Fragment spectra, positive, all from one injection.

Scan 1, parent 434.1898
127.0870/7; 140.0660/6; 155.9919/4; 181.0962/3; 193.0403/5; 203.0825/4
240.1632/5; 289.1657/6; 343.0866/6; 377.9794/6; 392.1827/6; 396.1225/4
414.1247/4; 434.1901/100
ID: Ion formula probably C25H28N3O2S+. This scan alone may not settle the call. It comes off at 0.6 min.

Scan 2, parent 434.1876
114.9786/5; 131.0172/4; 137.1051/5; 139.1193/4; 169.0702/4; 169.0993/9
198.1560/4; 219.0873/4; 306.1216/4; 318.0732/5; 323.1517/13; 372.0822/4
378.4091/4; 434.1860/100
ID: Ion formula probably C25H28N3O2S+. This scan alone may not settle the call. It comes off at 0.6 min.

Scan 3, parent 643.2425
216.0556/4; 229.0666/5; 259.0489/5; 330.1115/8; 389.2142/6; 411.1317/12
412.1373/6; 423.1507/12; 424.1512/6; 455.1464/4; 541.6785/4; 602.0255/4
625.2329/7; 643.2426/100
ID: Precursor loses H2O to 625.2329. It comes off at 0.7 min.

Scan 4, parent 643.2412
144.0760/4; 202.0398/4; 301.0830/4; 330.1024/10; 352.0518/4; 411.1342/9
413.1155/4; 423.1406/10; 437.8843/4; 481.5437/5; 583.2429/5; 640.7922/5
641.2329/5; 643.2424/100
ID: Low-mass fragments fit 144.0760 C5H10N3O2+. It comes off at 0.7 min.

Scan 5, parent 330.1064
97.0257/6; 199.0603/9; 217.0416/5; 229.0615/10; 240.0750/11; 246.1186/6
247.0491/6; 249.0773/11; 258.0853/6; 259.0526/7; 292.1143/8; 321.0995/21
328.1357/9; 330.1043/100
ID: Not annotated. It comes off at 0.7 min.

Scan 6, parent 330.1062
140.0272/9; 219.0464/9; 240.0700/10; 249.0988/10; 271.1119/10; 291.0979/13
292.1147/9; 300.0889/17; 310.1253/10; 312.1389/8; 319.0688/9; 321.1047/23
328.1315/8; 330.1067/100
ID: Unknown. It comes off at 0.7 min.

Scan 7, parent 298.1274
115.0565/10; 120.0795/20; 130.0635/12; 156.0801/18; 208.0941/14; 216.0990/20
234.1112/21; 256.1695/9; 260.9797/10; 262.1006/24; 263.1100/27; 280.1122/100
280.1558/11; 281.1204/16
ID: Composition C14H20NO6+; not identified further. This scan alone may not settle the call. Much of the strong signal is not assigned to this ion. It comes off at 0.8 min.

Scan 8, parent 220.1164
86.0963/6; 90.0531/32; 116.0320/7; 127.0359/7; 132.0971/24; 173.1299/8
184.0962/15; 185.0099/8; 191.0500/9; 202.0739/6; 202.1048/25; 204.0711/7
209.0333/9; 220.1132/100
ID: Precursor loses H2O to 202.1048. Low-mass fragments fit 86.0963 C5H12N+. It comes off at 0.8 min.

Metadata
Species: Homo sapiens
Acquired on: maXis
Study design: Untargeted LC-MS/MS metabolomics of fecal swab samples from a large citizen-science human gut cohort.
Clinical group: unhealthy (not otherwise specified)
Extract: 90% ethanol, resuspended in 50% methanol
Material: feces
Dataset: AmericanGut3K dataset
Tags: Fecal
Repository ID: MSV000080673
